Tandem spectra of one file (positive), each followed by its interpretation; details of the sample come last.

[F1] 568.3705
86.0973 [100][C5H12N+] 338.2063 [41][C17H28N3O4+] 231.1722 [39][C14H21N3+•] 197.1285 [18][C10H17N2O2+] 310.2129 [18][C16H28N3O3+] 199.1811 [15][C11H23N2O+] 120.0809 [14][C8H10N+] 451.2914 [14][C23H39N4O5+]
423.2994 [10] 339.2085 [10] 227.1760 [10][C12H23N2O2+] 225.1233 [9][C11H17N2O3+] 232.1734 [8] 198.1316 [6] 188.0704 [6][C11H10NO2+] 565.2245 [6]
163.0423 [6] 311.2159 [6] 566.2286 [6] 183.1501 [6][C10H19N2O+] 87.0994 [6] 341.1584 [5] 565.2869 [5] 257.1378 [5][C13H21O5+]
330.1816 [5] 337.1750 [5] 377.1408 [5] 345.1531 [4] 548.1642 [4] 98.0967 [4][C6H12N+] 375.0956 [4] 215.0797 [4]
229.1225 [4][C15H17O2+]
Result: Best ion formula, uncertain: C28H50N5O7+. RT = 290 s

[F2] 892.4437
408.1768 [100] 409.1796 [24] 227.1031 [18][C10H15N2O4+] 120.0815 [11][C8H10N+] 372.1936 [10] 311.1236 [9][C14H19N2O6+] 485.2768 [5] 199.1097 [5]
889.5334 [4]
Result: C45H62N7O12+; most likely C45H61N7O12 as [M+H]+. No structure assigned. RT = 292 s

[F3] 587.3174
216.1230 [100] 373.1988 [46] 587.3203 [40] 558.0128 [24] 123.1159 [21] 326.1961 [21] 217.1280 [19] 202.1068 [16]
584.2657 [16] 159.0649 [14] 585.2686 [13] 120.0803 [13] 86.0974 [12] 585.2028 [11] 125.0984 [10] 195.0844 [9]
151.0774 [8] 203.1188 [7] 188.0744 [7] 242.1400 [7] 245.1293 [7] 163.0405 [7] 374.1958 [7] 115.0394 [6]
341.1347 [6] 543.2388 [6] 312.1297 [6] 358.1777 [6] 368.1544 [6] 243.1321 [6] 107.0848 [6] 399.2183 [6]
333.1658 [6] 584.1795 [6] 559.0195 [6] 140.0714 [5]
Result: Low-mass fragments fit 140.0714 C7H10NO2+, 120.0803 C8H10N+, 115.0394 C5H7O3+. RT = 292 s

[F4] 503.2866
120.0815 [100][C8H10N+] 158.1181 [100][C8H16NO2+] 186.1130 [85][C9H16NO3+] 257.1483 [38] 86.0979 [36] 185.1300 [30] 157.1338 [26][C8H17N2O+] 197.1305 [24]
159.1214 [14] 121.0815 [13] 244.0970 [13][C14H14NO3+] 132.1010 [11] 501.2982 [10] 501.2476 [10] 342.1276 [9] 177.0617 [9][C4H9N4O4+]
245.1858 [8][C12H25N2O3+] 279.1690 [8] 137.0593 [8][C8H9O2+] 193.1312 [8] 173.0964 [7][C12H13O+] 253.1232 [7][C17H17O2+] 246.1865 [7][C16H24NO+] 188.0741 [7]
485.1415 [7] 258.1496 [7] 244.0657 [6] 501.1999 [6] 160.0765 [6][C10H10NO+] 452.1269 [6] 103.0532 [6] 500.1648 [6]
255.0732 [6][C9H11N4O5+] 231.1078 [6] 382.1226 [6] 308.1617 [6][C15H22N3O4+]
Result: Best ion formula, uncertain: C26H39N4O6+. RT = 295 s

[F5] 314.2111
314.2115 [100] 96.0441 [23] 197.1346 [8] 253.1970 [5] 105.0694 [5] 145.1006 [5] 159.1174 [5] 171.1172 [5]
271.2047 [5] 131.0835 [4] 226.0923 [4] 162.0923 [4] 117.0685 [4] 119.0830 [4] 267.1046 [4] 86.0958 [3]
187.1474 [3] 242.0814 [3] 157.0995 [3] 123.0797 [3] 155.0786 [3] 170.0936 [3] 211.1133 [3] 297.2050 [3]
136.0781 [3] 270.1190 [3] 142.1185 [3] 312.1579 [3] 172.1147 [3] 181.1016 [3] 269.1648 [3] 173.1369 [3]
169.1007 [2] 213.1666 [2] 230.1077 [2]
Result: Neutral losses: HNCO to 271.2047. Low-mass fragments fit 171.1172 C13H15+, 169.1007 C13H13+, 159.1174 C12H15+, 145.1006 C11H13+, 105.0694 C8H9+, 86.0958 C5H12N+. RT = 296 s

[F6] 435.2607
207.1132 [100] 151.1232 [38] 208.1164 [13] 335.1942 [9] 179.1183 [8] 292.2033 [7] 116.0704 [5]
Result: Low-mass fragments fit 151.1232 C9H15N2+, 116.0704 C5H10NO2+. Formula candidates: C22H35N4O5+ 0.13. RT = 304 s

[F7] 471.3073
102.0923 [100][C5H12NO+] 471.3058 [53][precursor] 123.1159 [36] 128.1071 [20][C7H14NO+] 259.1451 [16][C15H19N2O2+] 191.0841 [15] 81.0705 [10][C6H9+] 120.0807 [8][C8H10N+]
195.0870 [7][C7H15O6+] 302.1968 [7][C15H28NO5+] 103.0965 [5] 86.0977 [5] 469.2127 [5] 204.1034 [4] 124.1204 [4] 136.0755 [4][C8H10NO+]
223.1085 [4][C11H15N2O3+] 424.3110 [4]
Result: Best ion formula, uncertain: C24H43N2O7+. This scan alone may not settle the call. RT = 312 s

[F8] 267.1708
153.1022 [100][C8H13N2O+] 138.0787 [23][C7H10N2O+•] 223.1794 [12] 195.1898 [6] 154.1065 [6] 122.0985 [5] 83.0599 [5][C4H7N2+] 152.0934 [5]
158.1154 [4]
Result: Best ion formula, uncertain: C14H23N2O3+. The call may need more than this one scan. RT = 313 s

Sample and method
Source given for the study: food fermentation metagenome
Acquired on: maXis
Preparation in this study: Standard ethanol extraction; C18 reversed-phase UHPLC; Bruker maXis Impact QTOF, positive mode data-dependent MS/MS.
Study design: Beverage samples (teas, coffees, juices, sodas, milks, beers, wines, fermented drinks) were profiled by untargeted LC-MS/MS after ethanol extraction. The study catalogues food metabolomes for a food ontology; there is no treatment design.
Sample metadata: method: C18 UHPLC, positive mode, maXis Impact; beverage type: coffee; material: Coffee, iced, unsweetened, Starbucks; extract: ethanol
Title: GFOP - Food - Beverage - plate28 beverage
Keywords: food, beverage, GFOP
Accession: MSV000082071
